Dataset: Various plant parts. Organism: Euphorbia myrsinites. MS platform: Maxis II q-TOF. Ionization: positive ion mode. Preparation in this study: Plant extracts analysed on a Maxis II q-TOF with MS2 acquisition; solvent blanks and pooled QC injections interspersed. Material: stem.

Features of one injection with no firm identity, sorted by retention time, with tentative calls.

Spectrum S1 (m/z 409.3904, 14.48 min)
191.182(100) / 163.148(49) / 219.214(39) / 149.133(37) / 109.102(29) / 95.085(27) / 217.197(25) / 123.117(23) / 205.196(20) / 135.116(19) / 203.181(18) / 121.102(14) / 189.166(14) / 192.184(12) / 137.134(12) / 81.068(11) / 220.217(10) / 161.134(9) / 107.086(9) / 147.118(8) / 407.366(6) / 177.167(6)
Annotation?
Small ions: 163.148 C12H19+, 149.133 C11H17+, 123.117 C9H15+, 121.102 C9H13+, 109.102 C8H13+. No formula scored well. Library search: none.

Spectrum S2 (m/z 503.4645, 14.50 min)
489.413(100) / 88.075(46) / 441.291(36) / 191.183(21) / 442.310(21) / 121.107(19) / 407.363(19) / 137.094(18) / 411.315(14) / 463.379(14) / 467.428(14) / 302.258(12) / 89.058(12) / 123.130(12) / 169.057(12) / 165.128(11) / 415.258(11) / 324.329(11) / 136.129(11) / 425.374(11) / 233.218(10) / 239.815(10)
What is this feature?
Small ions: 89.058 C4H9O2+, 88.075 C4H10NO+. No formula scored well. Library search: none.

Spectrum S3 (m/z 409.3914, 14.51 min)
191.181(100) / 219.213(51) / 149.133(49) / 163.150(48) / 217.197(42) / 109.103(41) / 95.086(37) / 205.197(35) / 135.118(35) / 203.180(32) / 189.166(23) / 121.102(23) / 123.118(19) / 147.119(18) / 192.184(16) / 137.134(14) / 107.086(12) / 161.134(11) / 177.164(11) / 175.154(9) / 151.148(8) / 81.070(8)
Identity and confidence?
Small ions: 151.148 C11H19+, 149.133 C11H17+, 135.118 C10H15+, 123.118 C9H15+, 121.102 C9H13+, 109.103 C8H13+, 95.086 C7H11+. No formula scored well. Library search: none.

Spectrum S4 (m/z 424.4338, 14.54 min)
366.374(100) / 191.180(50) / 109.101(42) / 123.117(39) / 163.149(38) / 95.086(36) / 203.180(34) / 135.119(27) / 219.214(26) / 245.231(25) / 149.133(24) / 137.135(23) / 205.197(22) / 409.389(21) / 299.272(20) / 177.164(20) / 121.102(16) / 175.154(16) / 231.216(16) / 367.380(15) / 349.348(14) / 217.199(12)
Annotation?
Small ions: 163.149 C12H19+, 149.133 C11H17+, 123.117 C9H15+, 121.102 C9H13+, 95.086 C7H11+. No formula scored well. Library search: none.

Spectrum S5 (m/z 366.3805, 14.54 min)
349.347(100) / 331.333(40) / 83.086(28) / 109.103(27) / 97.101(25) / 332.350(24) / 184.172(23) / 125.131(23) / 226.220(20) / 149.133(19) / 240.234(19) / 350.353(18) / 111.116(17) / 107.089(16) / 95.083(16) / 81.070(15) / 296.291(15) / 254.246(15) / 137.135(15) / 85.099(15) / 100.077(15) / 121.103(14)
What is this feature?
Small ions: 149.133 C11H17+, 125.131 C9H17+, 121.103 C9H13+, 111.116 C8H15+, 100.077 C5H10NO+, 97.101 C7H13+, 85.099 C6H13+, 83.086 C6H11+. No formula scored well. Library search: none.

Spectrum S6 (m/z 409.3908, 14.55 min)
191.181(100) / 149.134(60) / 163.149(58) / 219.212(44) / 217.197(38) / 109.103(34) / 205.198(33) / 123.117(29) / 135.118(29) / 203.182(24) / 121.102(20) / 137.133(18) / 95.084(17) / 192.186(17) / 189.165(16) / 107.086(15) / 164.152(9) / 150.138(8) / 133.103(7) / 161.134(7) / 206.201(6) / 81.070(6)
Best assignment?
Small ions: 163.149 C12H19+, 149.134 C11H17+, 137.133 C10H17+, 135.118 C10H15+, 121.102 C9H13+, 109.103 C8H13+, 81.070 C6H9+. No formula scored well. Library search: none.

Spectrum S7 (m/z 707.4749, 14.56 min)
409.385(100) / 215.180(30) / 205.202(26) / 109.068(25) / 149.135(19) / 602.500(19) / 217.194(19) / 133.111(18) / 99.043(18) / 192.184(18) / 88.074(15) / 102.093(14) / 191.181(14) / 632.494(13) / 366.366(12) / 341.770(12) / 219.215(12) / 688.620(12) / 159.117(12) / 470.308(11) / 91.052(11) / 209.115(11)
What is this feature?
Small ions: 102.093 C5H12NO+, 88.074 C4H10NO+. No formula scored well. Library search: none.

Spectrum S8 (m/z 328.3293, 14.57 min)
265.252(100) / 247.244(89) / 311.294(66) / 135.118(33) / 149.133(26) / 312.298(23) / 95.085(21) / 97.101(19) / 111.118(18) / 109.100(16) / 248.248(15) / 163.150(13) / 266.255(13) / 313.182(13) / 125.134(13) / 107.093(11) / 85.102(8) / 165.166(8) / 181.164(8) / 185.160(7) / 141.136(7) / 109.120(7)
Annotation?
Small ions: 125.134 C9H17+, 111.118 C8H15+, 97.101 C7H13+, 85.102 C6H13+. No formula scored well. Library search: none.

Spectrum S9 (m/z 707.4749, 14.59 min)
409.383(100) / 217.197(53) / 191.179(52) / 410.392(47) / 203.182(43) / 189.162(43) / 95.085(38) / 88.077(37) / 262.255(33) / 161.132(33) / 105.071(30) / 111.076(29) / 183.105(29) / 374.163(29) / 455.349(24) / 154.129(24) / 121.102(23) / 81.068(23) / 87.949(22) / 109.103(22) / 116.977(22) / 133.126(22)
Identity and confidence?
Small ions: 121.102 C9H13+, 88.077 C4H10NO+. No formula scored well. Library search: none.

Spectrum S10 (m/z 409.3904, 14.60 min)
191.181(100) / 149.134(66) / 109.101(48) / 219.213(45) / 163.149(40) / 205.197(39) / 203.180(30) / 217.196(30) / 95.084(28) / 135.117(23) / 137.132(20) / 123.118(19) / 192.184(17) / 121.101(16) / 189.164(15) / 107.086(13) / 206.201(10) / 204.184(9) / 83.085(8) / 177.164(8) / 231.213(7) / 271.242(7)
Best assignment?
Small ions: 163.149 C12H19+, 149.134 C11H17+, 135.117 C10H15+, 123.118 C9H15+, 121.101 C9H13+, 107.086 C8H11+, 83.085 C6H11+. No formula scored well. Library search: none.

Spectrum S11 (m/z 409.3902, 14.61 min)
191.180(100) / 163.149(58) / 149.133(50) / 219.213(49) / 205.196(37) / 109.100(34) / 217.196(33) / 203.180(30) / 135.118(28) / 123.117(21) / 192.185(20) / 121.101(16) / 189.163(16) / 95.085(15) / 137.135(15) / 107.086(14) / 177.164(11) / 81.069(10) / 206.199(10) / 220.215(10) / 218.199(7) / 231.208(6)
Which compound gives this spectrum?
Small ions: 163.149 C12H19+, 149.133 C11H17+, 135.118 C10H15+, 123.117 C9H15+, 107.086 C8H11+. No formula scored well. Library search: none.

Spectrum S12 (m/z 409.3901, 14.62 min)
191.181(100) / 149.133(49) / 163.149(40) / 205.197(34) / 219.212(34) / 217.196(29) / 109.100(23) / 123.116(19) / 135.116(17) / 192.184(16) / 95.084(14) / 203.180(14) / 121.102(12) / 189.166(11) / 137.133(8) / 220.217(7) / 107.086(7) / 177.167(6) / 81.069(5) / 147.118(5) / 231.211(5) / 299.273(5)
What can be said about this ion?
Small ions: 163.149 C12H19+, 149.133 C11H17+, 137.133 C10H17+, 121.102 C9H13+, 107.086 C8H11+. No formula scored well. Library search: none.

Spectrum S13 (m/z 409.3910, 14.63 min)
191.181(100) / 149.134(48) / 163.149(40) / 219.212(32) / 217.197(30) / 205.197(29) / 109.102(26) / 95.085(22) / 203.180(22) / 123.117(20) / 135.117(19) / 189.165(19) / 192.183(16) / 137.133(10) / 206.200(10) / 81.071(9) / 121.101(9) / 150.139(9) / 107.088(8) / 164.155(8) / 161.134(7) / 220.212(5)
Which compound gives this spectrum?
Small ions: 163.149 C12H19+, 149.134 C11H17+, 137.133 C10H17+, 135.117 C10H15+, 109.102 C8H13+, 81.071 C6H9+. No formula scored well. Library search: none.

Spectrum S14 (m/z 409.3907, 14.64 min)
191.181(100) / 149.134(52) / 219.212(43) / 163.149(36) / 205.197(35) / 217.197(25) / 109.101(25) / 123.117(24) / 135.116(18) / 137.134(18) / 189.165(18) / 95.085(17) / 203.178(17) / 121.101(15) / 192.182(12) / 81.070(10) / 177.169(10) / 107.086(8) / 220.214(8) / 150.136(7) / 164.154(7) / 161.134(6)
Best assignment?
Small ions: 163.149 C12H19+, 149.134 C11H17+, 137.134 C10H17+. No formula scored well. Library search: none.

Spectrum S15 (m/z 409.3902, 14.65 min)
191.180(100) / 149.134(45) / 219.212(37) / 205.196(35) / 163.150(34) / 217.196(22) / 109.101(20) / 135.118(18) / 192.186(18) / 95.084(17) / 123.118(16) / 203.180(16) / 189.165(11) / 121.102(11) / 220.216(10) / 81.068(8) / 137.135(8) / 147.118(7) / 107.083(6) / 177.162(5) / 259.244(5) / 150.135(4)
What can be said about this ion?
Small ions: 163.150 C12H19+, 149.134 C11H17+, 135.118 C10H15+, 123.118 C9H15+, 121.102 C9H13+. No formula scored well. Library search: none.

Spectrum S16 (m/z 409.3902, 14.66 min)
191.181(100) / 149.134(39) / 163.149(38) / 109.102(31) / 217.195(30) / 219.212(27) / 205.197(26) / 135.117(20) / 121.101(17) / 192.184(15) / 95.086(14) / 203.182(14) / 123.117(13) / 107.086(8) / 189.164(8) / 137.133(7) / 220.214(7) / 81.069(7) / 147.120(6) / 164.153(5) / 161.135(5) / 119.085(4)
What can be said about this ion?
Small ions: 163.149 C12H19+, 149.134 C11H17+, 137.133 C10H17+, 135.117 C10H15+, 123.117 C9H15+, 109.102 C8H13+, 107.086 C8H11+, 95.086 C7H11+. No formula scored well. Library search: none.

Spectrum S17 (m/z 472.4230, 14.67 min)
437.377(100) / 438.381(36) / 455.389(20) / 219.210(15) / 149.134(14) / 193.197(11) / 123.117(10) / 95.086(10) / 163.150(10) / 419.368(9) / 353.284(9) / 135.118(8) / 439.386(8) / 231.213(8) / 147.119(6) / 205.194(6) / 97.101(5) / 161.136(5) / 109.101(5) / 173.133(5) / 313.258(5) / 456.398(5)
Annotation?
Small ions: 135.118 C10H15+, 97.101 C7H13+. No formula scored well. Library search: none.

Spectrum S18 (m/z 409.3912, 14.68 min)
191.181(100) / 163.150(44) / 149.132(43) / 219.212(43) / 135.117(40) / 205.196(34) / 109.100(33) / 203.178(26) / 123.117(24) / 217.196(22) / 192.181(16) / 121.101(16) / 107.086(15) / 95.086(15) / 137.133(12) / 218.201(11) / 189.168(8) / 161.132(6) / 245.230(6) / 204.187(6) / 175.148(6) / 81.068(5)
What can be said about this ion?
Small ions: 163.150 C12H19+, 135.117 C10H15+, 107.086 C8H11+, 95.086 C7H11+. No formula scored well. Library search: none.

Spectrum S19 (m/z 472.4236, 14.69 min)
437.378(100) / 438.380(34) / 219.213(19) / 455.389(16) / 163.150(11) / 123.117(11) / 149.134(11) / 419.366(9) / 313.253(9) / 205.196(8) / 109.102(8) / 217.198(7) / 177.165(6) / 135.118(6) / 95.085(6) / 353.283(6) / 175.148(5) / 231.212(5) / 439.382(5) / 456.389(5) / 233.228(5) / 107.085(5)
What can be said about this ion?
Small ions: 163.150 C12H19+, 149.134 C11H17+, 135.118 C10H15+, 109.102 C8H13+. No formula scored well. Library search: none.

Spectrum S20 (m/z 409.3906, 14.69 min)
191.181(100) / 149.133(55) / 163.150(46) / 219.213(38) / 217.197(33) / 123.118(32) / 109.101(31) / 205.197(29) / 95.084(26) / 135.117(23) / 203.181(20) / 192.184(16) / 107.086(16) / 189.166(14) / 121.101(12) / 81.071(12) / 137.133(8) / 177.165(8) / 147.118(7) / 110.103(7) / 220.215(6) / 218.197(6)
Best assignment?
Small ions: 149.133 C11H17+, 137.133 C10H17+, 135.117 C10H15+, 123.118 C9H15+, 107.086 C8H11+, 81.071 C6H9+. No formula scored well. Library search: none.

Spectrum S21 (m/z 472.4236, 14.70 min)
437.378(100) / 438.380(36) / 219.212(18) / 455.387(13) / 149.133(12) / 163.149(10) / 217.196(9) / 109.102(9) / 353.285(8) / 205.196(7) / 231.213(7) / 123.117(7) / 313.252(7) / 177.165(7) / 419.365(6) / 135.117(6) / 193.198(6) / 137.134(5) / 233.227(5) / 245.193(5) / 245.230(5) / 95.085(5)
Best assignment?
Small ions: 163.149 C12H19+, 149.133 C11H17+, 137.134 C10H17+, 109.102 C8H13+. Candidate ion formulas, none certain: C30H54N3O+, score 0.09. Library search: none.

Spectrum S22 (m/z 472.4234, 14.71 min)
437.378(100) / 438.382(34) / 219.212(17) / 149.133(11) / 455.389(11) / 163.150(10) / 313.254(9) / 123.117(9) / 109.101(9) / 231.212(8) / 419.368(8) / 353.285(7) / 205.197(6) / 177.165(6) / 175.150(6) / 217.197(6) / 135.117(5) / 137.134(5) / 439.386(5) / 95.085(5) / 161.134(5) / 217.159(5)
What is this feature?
Small ions: 149.133 C11H17+, 137.134 C10H17+, 135.117 C10H15+, 123.117 C9H15+. No formula scored well. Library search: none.
